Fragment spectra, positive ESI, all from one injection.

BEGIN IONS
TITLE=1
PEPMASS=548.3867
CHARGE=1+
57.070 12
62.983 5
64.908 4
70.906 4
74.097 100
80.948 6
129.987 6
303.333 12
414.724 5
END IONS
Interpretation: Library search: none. Formula: undetermined. Small ions: 74.097 C4H12N+, 57.070 C4H9+. Elutes at 11.9 min.

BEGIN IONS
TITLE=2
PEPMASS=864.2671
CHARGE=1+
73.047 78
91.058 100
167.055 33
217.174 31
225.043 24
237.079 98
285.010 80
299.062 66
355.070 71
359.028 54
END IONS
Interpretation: Reads as siloxane background ion. Elutes at 12.0 min.

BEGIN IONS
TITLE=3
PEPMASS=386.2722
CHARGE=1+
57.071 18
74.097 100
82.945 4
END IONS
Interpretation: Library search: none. Candidate ion formulas, none certain: C21H40NO3S+ 0.26. Small ions: 74.097 C4H12N+. Elutes at 12.0 min.

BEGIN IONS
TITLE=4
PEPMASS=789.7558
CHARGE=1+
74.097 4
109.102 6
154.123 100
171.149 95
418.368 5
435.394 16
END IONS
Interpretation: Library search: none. Formula: undetermined. Small ions: 154.123 C9H16NO+, 109.102 C8H13+. Elutes at 12.1 min.

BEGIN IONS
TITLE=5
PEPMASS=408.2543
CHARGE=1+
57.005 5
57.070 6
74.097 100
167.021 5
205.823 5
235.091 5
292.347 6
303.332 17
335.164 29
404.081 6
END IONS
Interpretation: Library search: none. Candidate ion formulas, none certain: C26H34NO3+ 0.22. Small ions: 74.097 C4H12N+, 57.070 C4H9+. Elutes at 12.1 min.

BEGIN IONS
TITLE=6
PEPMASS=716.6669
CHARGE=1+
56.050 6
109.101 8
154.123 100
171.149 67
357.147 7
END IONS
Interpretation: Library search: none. Candidate ion formulas, none certain: C45H86N3O3+ 0.51. Top candidate: [M+H]+ of C45H85N3O3. If C45H86N3O3+: assigned ions: 171.149 C9H19N2O+, 154.123 C9H16NO+, 109.101 C8H13+, 56.050 C3H6N+. Elutes at 12.1 min.

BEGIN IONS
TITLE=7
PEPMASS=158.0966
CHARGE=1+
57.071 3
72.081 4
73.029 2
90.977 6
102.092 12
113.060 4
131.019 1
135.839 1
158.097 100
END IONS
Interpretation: Ion formula probably C11H12N+. Possibly formed in the source. Elutes at 12.2 min.

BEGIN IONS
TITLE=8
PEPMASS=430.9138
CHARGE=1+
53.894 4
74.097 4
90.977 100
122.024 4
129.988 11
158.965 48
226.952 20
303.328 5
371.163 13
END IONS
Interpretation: Probably not a sample metabolite as such: salt cluster ion, C6H6O12Na7+. Elutes at 12.2 min.

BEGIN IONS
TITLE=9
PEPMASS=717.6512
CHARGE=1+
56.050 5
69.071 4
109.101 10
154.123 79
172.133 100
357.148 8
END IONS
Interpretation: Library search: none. Candidate ion formulas, none certain: C45H85N2O4+ 0.73. Top candidate: [M+H]+ of C45H84N2O4. If C45H85N2O4+: fragment formulas: 172.133 C9H18NO2+, 154.123 C9H16NO+, 109.101 C8H13+, 69.071 C5H9+, 56.050 C3H6N+. Elutes at 12.2 min.

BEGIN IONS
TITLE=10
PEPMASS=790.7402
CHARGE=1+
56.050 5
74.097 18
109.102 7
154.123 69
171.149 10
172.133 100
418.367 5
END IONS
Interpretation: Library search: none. Formula: undetermined. Small ions: 172.133 C9H18NO2+, 171.149 C9H19N2O+, 154.123 C9H16NO+, 109.102 C8H13+, 74.097 C4H12N+. Elutes at 12.2 min.

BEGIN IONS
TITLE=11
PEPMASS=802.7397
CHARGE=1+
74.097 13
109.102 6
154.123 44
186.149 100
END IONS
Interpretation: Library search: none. Formula: undetermined. Small ions: 154.123 C9H16NO+, 109.102 C8H13+. Elutes at 12.4 min.

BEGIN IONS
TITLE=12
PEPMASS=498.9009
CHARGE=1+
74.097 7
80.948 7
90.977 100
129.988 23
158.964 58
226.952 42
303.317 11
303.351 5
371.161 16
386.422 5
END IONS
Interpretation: Probably not a sample metabolite as such: salt cluster ion, C7H3O10F6Na6+. Elutes at 12.5 min.

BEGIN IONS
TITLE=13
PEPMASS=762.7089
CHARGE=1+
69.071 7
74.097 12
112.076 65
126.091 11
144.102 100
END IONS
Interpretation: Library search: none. Formula: undetermined. Small ions: 144.102 C7H14NO2+, 126.091 C7H12NO+, 112.076 C6H10NO+, 74.097 C4H12N+. Elutes at 12.5 min.

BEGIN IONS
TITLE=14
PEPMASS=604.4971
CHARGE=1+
57.071 39 C4H9+
71.086 28 C5H11+
73.029 26 C3H5O2+
74.097 90
80.949 10
85.102 18 C6H13+
97.102 7 C7H13+
105.001 100 C3H5O2S+
123.011 10 C3H7O3S+
345.210 8
END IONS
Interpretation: Ion formula probably C34H70NO5S+. Elutes at 12.5 min.

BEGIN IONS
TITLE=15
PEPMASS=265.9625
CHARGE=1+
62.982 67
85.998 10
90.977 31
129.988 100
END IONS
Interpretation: Reads as inorganic or metal-containing ion. Elutes at 12.5 min.

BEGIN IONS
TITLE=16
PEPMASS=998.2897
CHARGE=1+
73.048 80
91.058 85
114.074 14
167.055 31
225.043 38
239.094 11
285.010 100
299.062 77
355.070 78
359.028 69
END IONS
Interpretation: Reads as siloxane background ion. Elutes at 12.5 min.

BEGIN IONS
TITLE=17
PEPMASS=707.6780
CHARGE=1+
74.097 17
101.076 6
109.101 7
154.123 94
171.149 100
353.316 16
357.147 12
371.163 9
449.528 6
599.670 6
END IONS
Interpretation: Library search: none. Formula: undetermined. Small ions: 171.149 C9H19N2O+, 154.123 C9H16NO+, 109.101 C8H13+, 74.097 C4H12N+. Elutes at 12.5 min.

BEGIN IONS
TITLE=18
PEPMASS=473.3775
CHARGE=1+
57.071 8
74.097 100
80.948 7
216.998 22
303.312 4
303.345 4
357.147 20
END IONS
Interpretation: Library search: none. Candidate ion formulas, none certain: C26H53N2O3S+ 0.19. Small ions: 74.097 C4H12N+, 57.071 C4H9+. Elutes at 12.6 min.

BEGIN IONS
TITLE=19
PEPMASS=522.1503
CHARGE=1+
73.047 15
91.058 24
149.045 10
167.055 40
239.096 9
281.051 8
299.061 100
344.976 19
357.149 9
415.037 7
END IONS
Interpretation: Reads as siloxane background ion. Elutes at 12.6 min.

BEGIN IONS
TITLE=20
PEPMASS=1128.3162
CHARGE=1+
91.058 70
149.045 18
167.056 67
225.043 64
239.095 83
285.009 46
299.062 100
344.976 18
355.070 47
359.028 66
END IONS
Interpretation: Reads as siloxane background ion. Elutes at 12.6 min.

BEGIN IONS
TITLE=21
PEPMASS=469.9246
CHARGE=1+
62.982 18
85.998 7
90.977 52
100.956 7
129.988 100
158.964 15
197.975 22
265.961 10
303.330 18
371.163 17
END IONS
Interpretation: Reads as inorganic or metal-containing ion. Elutes at 12.7 min.

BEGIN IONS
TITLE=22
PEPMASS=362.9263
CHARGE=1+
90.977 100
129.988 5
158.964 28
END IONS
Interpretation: Probably not a sample metabolite as such: salt cluster ion, C5H5O10Na6+. Elutes at 12.7 min.

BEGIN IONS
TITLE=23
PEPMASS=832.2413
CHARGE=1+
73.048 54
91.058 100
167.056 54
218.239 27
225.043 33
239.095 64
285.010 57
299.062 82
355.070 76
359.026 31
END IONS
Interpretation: Reads as siloxane background ion. Elutes at 12.7 min.

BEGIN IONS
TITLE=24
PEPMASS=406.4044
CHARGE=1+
55.055 6 C4H7+
57.071 7 C4H9+
69.070 11 C5H9+
74.097 26 C4H12N+
74.101 6
83.086 6 C6H11+
142.159 100 C9H20N+
217.764 21
303.308 6
406.404 14 precursor
END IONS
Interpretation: Composition C27H52NO+; not identified further. Elutes at 12.7 min.
Candidates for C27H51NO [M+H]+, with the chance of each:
0.11 N-nonyloctadeca-9,12-dienamide, CCCCCC=CCC=CCCCCCCCC(=O)NCCCCCCCCC
0.89 other

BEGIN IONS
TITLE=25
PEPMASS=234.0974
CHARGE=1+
73.029 100 C3H5O2+
188.092 29 C8H14NO4+ (CH2O2 lost)
219.847 11
234.098 4 precursor
END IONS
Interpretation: C9H16NO6+; most likely C9H15NO6 as [M+H]+. No structure assigned. Elutes at 12.7 min.
Candidates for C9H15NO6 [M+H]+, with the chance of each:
0.15 COC(=O)C(O)CC(CC1OCCO1)=NO
0.85 other

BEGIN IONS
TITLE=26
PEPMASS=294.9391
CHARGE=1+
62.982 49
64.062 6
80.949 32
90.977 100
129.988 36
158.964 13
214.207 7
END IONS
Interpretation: Reads as inorganic or metal-containing ion. Elutes at 12.7 min.

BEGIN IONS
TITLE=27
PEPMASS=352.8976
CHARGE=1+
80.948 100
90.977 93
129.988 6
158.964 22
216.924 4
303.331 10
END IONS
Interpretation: Reads as inorganic or metal-containing ion. Elutes at 12.8 min.

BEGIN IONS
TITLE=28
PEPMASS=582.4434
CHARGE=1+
74.097 100 C4H12N+
80.948 4
303.335 8
541.595 5
END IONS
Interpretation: Ion formula probably C34H61N3NaOS+. Elutes at 12.9 min.

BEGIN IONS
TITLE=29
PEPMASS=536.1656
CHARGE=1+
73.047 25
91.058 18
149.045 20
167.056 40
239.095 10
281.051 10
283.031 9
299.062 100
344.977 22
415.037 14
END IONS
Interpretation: Reads as siloxane background ion. Elutes at 13.0 min.

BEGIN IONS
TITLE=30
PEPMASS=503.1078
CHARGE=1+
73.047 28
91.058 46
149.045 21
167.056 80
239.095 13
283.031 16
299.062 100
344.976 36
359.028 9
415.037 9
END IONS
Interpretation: Reads as siloxane background ion. Elutes at 13.0 min.

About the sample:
Source given for the study: environmental samples
Acquired on: Q Exactive HF
Preparation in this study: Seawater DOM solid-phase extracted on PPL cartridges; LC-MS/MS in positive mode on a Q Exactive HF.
Run details: material: seawater dissolved organic matter; setting: incubation experiment E2; extract: PPL solid-phase extraction; method: LC-MS/MS positive mode, Q Exactive HF
Study: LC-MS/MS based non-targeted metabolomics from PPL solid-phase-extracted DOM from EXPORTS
Keywords: DOM, LC-MS/MS
Accession: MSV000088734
